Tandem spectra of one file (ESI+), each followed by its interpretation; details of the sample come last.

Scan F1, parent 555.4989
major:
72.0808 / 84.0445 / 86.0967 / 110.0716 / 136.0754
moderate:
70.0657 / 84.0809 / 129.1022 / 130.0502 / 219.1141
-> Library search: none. Formula: undetermined. Low-mass fragments fit 130.0502 C5H8NO3+, 129.1022 C6H13N2O+, 110.0716 C5H8N3+, 86.0967 C5H12N+, 84.0809 C5H10N+, 84.0445 C4H6NO+, 72.0808 C4H10N+, 70.0657 C4H8N+. Often a marker: 110.0716 (histidine immonium), 86.0967 (leucine or isoleucine immonium), 84.0809 (lysine or pipecolate immonium); isomers are possible. The spectrum may be mixed. It comes off at 326 s. Energy setting: 32.

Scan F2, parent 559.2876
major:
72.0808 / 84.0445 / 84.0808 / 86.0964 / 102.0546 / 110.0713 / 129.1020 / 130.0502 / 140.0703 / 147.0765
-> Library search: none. Ranked ion formulas (unconfirmed): C27H39N6O7+ 0.17. Low-mass fragments fit 147.0765 C5H11N2O3+, 140.0703 C7H10NO2+, 130.0502 C5H8NO3+, 129.1020 C6H13N2O+, 110.0713 C5H8N3+, 102.0546 C4H8NO2+, 86.0964 C5H12N+, 84.0808 C5H10N+, 84.0445 C4H6NO+, 72.0808 C4H10N+. Often a marker: 110.0713 (histidine immonium), 86.0964 (leucine or isoleucine immonium), 84.0808 (lysine or pipecolate immonium); isomers are possible. The spectrum may be mixed. It comes off at 326 s. Energy setting: 32.

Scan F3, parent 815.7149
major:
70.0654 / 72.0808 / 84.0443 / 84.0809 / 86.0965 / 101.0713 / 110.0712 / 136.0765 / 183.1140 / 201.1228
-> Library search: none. Formula: undetermined. Low-mass fragments fit 110.0712 C5H8N3+, 101.0713 C4H9N2O+, 86.0965 C5H12N+, 84.0809 C5H10N+, 84.0443 C4H6NO+, 72.0808 C4H10N+, 70.0654 C4H8N+. Often a marker: 110.0712 (histidine immonium), 86.0965 (leucine or isoleucine immonium), 84.0809 (lysine or pipecolate immonium); isomers are possible. The spectrum may be mixed. It comes off at 326 s. Energy setting: 32.

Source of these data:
Sample origin: Homo sapiens
Mass spectrometer: Thermo Q Exactive HF-X Orbitrap
Sample metadata: clinical group: normal semen quality; birth outcome: Not-live birth; material: seminal plasma; seminal quality: NSQ; chromatography: Reversed phase; Acquity UPLC HSS T3 C18 (100 x 2.1mm, 1.8um)
Study: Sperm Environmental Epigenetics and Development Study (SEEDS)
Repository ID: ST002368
